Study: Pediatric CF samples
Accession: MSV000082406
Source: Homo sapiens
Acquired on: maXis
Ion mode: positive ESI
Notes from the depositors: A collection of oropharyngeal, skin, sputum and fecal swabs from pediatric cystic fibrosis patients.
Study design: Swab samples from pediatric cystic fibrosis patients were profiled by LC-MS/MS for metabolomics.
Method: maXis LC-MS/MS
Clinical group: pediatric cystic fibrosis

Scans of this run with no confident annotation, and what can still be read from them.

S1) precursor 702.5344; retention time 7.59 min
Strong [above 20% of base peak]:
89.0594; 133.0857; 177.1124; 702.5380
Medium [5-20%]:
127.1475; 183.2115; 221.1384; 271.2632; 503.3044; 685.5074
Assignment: Neutral losses: NH3 to 685.5074. Assigned ions: 177.1124 C8H17O4+, 133.0857 C6H13O3+. Likely formula C35H72O12 ([M+NH4]+, ion C35H76NO12+). Likely class: Organooxygen compounds. (p = 0.78).
Ranked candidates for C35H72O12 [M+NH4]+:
  CCCCCCCCCCCCCOCCOCCOCCOCCOCCOCCOCCOCCOCCOCCOCCO, p=0.32
  CC(C)CCCCCCCCCCOCCOCCOCCOCCOCCOCCOCCOCCOCCOCCOCCO, p=0.04
  none of these, p=0.64

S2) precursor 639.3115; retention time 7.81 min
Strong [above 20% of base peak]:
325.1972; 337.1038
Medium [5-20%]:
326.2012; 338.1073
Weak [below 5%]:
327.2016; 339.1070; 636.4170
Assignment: Tentative formulas, best first: C34H48NaO10+, score 0.23.

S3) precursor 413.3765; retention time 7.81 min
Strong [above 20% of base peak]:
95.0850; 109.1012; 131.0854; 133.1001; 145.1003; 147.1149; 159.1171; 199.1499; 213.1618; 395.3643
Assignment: Peaks explained: 395.3643 C29H47+, 159.1171 C12H15+, 95.0850 C7H11+. Ion formula C29H49O+; adduct and structure open.

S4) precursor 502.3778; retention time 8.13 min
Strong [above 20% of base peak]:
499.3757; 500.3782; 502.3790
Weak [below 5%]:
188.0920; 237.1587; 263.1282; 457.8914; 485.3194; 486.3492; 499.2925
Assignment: No annotation.

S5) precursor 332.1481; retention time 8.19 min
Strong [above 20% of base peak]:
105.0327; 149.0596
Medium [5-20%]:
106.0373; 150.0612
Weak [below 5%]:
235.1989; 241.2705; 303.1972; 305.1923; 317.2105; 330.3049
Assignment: C18H18O5, seen as [M+NH4]+; assigned to Diethylene glycol dibenzoate, O=C(OCCOCCOC(=O)c1ccccc1)c1ccccc1. Likely class: Benzene and substituted derivatives. This scan alone may not settle the call. (p = 0.91).
Ranked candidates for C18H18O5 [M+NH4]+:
  Diethylene glycol dibenzoate, O=C(OCCOCCOC(=O)c1ccccc1)c1ccccc1, p=0.91
  none of these, p=0.09

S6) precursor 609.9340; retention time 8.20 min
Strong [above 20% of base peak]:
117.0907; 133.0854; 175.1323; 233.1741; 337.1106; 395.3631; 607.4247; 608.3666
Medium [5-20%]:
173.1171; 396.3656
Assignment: Low-mass fragments fit 173.1171 C9H17O3+, 117.0907 C6H13O2+.

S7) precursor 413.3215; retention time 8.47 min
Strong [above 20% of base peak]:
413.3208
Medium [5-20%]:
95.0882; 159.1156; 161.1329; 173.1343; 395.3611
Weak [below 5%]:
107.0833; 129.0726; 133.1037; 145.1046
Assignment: Low-mass fragments fit 159.1156 C12H15+.

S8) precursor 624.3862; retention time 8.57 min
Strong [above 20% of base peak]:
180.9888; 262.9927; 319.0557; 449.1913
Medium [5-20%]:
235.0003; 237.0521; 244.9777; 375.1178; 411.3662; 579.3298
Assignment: Neutral losses: C2H7N to 579.3298. Peaks explained: 319.0557 C12H16O8P+, 237.0521 C8H14O6P+, 235.0003 C7H8O7P+, 180.9888 C4H6O6P+. Best ion formula, uncertain: C30H59NO10P+.

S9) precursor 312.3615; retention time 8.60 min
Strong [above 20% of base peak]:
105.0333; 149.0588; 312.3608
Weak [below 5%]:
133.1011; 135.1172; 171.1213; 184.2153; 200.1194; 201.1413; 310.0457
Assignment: No annotation.

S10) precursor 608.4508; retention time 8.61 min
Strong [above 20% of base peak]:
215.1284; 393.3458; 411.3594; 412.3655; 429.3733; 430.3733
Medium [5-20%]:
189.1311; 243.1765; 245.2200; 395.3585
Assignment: Best ion formula, uncertain: C35H62NO7+. This scan alone may not settle the call.

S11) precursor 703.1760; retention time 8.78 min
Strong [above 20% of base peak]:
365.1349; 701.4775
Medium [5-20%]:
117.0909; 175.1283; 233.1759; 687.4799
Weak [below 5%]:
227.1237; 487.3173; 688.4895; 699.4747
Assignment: Main product ions: 365.1349 C20H22NaO5+, 117.0909 C6H13O2+. Best ion formula, uncertain: C38H32NaO12+. Some main peaks are unassigned, so the spectrum may be mixed.

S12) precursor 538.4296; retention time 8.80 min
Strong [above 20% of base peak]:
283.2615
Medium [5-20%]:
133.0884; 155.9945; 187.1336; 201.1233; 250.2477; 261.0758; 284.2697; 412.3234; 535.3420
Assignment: Best ion formula, uncertain: C28H60NO8+. This ion alone may not settle the call. (p = 0.58)

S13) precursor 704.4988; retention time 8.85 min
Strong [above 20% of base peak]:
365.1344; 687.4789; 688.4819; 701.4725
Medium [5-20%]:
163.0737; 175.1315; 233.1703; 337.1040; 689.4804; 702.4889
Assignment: Unassigned.

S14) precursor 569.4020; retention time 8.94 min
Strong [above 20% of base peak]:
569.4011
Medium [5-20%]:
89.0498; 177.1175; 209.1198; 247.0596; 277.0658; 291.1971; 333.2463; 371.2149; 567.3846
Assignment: Ion formula C30H58NaO8+; adduct and structure open. This ion alone may not settle the call.

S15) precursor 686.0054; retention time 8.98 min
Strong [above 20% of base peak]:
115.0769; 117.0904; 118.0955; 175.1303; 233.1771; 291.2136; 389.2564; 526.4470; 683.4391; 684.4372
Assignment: Unknown.

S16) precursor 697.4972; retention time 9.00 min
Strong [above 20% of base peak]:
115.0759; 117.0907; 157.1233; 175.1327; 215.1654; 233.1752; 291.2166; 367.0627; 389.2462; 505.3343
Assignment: Low-mass fragments fit 117.0907 C6H13O2+, 115.0759 C6H11O2+.

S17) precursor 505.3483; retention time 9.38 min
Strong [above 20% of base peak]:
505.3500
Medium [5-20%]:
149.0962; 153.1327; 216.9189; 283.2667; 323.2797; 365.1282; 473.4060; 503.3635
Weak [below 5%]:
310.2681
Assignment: Best ion formula, uncertain: C28H50NaO6+. This scan alone may not settle the call.

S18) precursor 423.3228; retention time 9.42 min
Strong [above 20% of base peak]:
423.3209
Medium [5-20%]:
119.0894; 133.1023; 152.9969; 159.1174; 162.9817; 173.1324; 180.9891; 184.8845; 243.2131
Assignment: Best ion formula, uncertain: C27H44NaO2+. This ion alone may not settle the call.

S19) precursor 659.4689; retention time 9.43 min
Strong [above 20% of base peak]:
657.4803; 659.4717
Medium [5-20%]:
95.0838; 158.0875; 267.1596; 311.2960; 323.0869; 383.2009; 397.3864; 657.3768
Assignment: Best ion formula, uncertain: C34H68NaO10+. This ion alone may not settle the call.

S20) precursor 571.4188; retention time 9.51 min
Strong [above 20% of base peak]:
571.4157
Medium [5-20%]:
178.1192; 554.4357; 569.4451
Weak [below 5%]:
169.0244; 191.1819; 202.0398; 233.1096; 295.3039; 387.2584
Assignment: Unknown.

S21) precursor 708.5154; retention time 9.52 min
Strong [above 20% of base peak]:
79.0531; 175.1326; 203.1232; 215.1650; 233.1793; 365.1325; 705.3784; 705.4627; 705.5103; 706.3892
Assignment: Best ion formula, uncertain: C37H75NO9P+. This scan alone may not settle the call.

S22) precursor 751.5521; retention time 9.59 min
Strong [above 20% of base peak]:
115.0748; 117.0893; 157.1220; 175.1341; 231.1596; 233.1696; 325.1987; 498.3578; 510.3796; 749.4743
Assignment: Low-mass fragments fit 157.1220 C9H17O2+.

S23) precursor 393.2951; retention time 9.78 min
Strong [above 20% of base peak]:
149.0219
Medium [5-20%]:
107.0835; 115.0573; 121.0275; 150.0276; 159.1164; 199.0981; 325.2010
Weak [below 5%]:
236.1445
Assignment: Best ion formula, uncertain: C22H42NaO4+. This scan alone may not settle the call.

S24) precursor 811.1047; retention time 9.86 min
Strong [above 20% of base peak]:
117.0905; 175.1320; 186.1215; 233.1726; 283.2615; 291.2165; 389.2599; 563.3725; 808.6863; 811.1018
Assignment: Not annotated.

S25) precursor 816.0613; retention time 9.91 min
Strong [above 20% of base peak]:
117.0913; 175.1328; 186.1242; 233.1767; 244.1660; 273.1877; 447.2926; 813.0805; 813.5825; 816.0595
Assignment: Low-mass fragments fit 117.0913 C6H13O2+.

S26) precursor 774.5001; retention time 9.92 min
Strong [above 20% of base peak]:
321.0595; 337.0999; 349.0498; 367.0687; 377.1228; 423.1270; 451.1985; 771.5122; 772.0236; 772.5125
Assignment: Unknown.

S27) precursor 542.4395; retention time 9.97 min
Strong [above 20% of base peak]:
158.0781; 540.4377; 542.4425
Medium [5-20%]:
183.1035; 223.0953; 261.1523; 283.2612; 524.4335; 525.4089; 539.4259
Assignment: No confident match or formula.

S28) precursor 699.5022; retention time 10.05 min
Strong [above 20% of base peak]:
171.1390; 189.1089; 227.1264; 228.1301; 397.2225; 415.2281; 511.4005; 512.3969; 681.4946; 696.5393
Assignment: Best ion formula, uncertain: C39H71O10+. This ion alone may not settle the call.

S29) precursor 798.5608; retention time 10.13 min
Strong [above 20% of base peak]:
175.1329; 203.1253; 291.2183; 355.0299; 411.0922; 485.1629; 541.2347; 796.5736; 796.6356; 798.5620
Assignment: Unassigned.

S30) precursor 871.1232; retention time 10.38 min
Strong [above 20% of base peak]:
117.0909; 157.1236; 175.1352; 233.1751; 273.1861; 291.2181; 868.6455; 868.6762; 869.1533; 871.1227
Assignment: Low-mass fragments fit 117.0909 C6H13O2+.

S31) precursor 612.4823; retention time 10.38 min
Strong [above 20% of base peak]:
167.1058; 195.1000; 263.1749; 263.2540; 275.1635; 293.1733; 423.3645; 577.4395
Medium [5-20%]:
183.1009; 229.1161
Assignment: Not annotated.

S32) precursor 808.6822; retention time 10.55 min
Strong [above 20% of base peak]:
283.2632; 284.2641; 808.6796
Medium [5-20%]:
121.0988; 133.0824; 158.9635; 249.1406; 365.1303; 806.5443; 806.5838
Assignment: Tentatively CCCCCCCCCCCCCCCC(=O)OCCOCCOCCOCCOCCOCCOCCOCCOCCCCCCCCCCCCC or a related isomer (C45H90O10, [M+NH4]+). This scan alone may not settle the call. (p = 0.70).
Ranked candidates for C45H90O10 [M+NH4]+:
  CCCCCCCCCCCCCCCC(=O)OCCOCCOCCOCCOCCOCCOCCOCCOCCCCCCCCCCCCC, p=0.70
  none of these, p=0.30

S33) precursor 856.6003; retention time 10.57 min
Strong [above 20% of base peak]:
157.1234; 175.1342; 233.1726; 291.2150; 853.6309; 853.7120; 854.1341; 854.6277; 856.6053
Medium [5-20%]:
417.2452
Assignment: No confident match or formula.

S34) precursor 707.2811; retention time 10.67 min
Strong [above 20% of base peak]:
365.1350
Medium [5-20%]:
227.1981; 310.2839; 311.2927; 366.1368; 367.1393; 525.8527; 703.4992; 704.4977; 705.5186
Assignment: Best ion formula, uncertain: C40H44NaO10+. (p = 0.64)
